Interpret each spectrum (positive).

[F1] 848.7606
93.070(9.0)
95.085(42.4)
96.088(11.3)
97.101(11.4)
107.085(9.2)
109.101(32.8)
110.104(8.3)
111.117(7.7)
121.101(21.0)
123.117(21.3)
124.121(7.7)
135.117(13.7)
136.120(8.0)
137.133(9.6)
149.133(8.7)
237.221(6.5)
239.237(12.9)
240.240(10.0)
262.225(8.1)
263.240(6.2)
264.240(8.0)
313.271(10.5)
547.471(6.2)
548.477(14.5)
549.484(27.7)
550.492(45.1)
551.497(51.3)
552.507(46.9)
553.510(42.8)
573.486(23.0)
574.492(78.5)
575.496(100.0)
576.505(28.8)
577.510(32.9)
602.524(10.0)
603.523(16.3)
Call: Ion formula C53H100NO6+; adduct and structure open. What was isolated is the M+2 isotope of that ion. RT 27.4 min.

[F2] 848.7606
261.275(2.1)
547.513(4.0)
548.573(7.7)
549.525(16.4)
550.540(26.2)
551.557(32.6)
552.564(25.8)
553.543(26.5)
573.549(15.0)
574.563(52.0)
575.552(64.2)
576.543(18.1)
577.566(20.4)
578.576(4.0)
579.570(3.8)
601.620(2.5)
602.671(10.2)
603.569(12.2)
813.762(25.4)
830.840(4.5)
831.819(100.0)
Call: Tentative composition C53H100NO6+. What was isolated is the M+2 isotope of that ion. RT 27.4 min.

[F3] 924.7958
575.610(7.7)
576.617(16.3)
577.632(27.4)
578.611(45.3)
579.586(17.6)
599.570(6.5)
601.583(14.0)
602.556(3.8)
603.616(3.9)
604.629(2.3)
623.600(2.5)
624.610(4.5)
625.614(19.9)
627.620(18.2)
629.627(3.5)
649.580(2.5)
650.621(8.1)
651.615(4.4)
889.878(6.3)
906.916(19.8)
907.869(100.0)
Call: Tentative composition C59H106NO6+. A better scan would help confirm this. RT 27.4 min.

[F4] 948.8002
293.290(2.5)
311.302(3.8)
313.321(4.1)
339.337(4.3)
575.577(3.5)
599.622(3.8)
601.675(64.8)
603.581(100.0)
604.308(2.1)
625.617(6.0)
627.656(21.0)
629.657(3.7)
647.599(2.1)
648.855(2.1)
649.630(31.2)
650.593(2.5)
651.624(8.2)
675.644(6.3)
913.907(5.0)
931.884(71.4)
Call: Tentative composition C61H106NO6+. RT 27.4 min.

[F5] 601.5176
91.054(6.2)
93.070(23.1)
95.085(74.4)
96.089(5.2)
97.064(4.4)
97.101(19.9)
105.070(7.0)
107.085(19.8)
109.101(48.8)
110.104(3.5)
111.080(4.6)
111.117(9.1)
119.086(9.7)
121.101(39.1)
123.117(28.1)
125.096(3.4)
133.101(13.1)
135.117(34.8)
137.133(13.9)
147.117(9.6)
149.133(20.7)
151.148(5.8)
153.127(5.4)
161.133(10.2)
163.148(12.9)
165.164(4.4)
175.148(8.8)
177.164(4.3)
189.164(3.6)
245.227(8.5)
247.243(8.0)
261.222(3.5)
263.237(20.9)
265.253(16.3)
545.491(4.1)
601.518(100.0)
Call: C39H69O4+; most likely C39H70O5 as [M+H-H2O]+. No structure assigned. Estimated probability 0.84. RT 27.5 min.
Peak formulas, by exact mass: 91.054 = C7H7+ | 93.070 = C7H9+ | 95.085 = C7H11+ | 97.064 = C6H9O+ | 97.101 = C7H13+ | 105.070 = C8H9+ | 107.085 = C8H11+ | 109.101 = C8H13+ | 111.080 = C7H11O+ | 111.117 = C8H15+ | 119.086 = C9H11+ | 121.101 = C9H13+ | 123.117 = C9H15+ | 125.096 = C8H13O+ | 133.101 = C10H13+ | 135.117 = C10H15+ | 137.133 = C10H17+ | 147.117 = C11H15+ | 149.133 = C11H17+ | 151.148 = C11H19+ | 153.127 = C10H17O+ | 161.133 = C12H17+ | 163.148 = C12H19+ | 165.164 = C12H21+ | 175.148 = C13H19+ | 177.164 = C13H21+ | 189.164 = C14H21+ | 245.227 = C18H29+ | 247.243 = C18H31+ | 261.222 = C18H29O+ | 263.237 = C18H31O+ | 265.253 = C18H33O+ | 545.491 = C36H65O3+ (C3H4O lost) | 601.518 = C39H69O4+ precursor

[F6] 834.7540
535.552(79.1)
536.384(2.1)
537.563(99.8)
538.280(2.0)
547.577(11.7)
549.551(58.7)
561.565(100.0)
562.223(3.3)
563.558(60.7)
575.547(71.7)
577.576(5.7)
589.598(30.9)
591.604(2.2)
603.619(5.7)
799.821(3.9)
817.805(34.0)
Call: Tentative composition C52H100NO6+. RT 27.5 min.

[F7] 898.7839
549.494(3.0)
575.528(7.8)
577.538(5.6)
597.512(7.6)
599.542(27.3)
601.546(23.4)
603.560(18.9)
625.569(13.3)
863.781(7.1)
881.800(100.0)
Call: Tentative composition C57H104NO6+. Much of the strong signal is not assigned to this ion. RT 27.5 min.

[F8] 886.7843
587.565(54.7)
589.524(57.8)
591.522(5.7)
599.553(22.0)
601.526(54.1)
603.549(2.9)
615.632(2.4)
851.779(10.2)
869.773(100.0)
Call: Ion formula C56H104NO6+; adduct and structure open. RT 27.5 min.

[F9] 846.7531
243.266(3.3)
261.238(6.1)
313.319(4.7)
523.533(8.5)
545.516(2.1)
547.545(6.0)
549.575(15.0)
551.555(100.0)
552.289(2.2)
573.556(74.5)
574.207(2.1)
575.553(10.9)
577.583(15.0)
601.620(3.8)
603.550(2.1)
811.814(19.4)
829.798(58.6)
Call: Tentative composition C53H100NO6+. RT 27.6 min.

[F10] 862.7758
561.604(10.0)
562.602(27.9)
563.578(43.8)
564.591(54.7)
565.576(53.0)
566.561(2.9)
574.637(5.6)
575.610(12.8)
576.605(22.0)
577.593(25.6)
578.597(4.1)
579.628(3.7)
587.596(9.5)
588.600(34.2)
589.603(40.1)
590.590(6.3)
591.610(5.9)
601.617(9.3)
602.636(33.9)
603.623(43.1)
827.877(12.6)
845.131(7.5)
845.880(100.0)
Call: Tentative composition C54H102NO6+. What was isolated is the M+2 isotope of that ion. RT 27.6 min.

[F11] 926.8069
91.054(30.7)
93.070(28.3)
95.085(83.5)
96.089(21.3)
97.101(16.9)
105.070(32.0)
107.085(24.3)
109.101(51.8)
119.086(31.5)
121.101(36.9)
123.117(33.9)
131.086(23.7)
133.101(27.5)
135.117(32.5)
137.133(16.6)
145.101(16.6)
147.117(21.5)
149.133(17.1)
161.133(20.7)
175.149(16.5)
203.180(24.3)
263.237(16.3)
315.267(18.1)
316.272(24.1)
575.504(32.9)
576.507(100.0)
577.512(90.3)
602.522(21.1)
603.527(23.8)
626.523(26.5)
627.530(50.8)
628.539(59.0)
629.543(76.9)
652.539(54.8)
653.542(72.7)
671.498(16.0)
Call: Ion formula C59H106NO6+; adduct and structure open. Likely class: Glycerolipids. What was isolated is the M+2 isotope of that ion. Estimated probability 0.97. RT 27.6 min.

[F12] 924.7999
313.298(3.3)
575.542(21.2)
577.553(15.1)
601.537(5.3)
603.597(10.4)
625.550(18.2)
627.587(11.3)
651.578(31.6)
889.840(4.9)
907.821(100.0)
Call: Tentative composition C59H106NO6+. RT 27.6 min.

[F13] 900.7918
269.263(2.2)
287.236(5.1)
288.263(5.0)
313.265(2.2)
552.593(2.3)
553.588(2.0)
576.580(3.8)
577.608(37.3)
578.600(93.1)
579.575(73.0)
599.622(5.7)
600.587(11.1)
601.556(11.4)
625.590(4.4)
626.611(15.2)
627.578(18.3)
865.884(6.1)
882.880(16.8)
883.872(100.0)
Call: Tentative composition C57H104NO6+. What was isolated is the M+2 isotope of that ion. Estimated probability 0.82. RT 27.7 min.

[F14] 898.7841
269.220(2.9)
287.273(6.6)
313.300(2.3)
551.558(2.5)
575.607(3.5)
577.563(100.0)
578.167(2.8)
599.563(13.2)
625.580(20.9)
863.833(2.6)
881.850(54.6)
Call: Tentative composition C57H104NO6+. RT 27.7 min.

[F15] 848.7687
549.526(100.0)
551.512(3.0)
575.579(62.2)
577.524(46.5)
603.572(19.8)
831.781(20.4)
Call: C53H102NO6+; most likely C53H98O6 as [M+NH4]+. No structure assigned. Likely class: Glycerolipids. Estimated probability 0.86. RT 27.7 min.
Peak formulas, by exact mass: 549.526 = C36H69O3+ | 575.579 = C39H75O2+ | 603.572 = C40H75O3+

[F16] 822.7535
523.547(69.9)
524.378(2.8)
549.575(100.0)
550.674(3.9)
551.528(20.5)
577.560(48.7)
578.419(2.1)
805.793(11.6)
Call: Tentative composition C51H100NO6+. A better scan would help confirm this. RT 27.7 min.

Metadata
Organism: Homo sapiens
Acquired on: LTQ Velos ETD
Method: LC-MS/MS lipidomics positive mode
Material: blood plasma
Clinical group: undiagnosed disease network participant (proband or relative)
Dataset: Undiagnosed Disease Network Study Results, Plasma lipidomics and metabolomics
